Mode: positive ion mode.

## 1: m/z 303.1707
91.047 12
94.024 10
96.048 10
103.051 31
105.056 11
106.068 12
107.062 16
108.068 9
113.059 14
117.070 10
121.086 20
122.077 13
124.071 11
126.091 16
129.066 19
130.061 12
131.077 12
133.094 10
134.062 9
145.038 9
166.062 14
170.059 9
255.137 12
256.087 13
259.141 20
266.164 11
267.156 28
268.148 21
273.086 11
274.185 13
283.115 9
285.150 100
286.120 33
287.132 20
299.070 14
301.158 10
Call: By mass alone: 121.086 C5H13O3+, 117.070 C9H9+. No formula scored well. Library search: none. Observed at 11.1 min.

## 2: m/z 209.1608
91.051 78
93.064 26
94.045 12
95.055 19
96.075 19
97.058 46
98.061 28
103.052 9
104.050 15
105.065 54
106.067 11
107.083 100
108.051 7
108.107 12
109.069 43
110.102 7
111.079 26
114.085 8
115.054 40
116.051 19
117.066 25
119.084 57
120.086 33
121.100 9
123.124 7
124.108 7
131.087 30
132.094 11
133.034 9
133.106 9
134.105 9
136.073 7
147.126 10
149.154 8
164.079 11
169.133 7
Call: By mass alone: 105.065 C3H9N2O2+. No formula scored well. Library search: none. Observed at 11.1 min.

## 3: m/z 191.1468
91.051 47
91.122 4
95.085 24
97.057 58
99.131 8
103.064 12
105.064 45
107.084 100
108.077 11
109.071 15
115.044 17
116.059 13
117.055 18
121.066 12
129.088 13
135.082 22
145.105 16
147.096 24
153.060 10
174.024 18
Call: Neutral losses: C2H6O to 145.105. No formula scored well. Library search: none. Observed at 11.1 min.

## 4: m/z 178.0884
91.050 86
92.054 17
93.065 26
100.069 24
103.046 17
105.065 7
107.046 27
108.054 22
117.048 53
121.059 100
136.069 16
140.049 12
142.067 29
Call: Neutral losses: 2 H2O to 142.067. No formula scored well. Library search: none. Observed at 11.2 min.

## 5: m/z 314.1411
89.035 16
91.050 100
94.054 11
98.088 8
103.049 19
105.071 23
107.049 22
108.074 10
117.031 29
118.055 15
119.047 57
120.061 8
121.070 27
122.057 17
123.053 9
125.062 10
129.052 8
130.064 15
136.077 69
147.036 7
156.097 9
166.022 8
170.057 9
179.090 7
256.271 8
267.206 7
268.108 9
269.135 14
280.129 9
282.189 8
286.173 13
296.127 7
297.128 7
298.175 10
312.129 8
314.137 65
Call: Likely formula C18H19NO4 ([M+H]+, ion C18H20NO4+). Much of the strong signal is not assigned to this ion. Observed at 11.2 min.

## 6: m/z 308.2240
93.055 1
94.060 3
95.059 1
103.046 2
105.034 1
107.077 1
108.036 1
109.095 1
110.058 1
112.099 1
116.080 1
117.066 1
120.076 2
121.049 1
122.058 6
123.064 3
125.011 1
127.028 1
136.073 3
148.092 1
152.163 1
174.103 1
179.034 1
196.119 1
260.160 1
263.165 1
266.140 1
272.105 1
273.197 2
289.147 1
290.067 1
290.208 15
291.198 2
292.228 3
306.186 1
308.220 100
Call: Neutral losses: NH3 to 291.198. By mass alone: 93.055 C3H9O3+. No formula scored well. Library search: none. Observed at 11.2 min.

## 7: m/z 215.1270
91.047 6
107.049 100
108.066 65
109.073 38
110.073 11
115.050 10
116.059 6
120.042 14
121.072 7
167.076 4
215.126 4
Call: Possibly a dimer of the ion at 108.066. No formula scored well. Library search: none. Observed at 11.2 min.

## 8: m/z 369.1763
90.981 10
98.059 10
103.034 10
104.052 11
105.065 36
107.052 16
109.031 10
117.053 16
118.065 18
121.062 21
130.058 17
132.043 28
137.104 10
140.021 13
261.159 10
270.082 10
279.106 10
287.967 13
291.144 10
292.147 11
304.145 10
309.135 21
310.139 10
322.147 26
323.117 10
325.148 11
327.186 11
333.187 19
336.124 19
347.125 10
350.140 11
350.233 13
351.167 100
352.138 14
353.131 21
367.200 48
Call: By mass alone: 118.065 C8H8N+, 105.065 C3H9N2O2+. No formula scored well. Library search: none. Observed at 11.3 min.

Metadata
Organism: Streptomyces
Instrument: GCT
Sample: setting: marine sponge-associated; material: bacterial culture isolated from marine sponge
Project: Streptomyces from around Sabang island
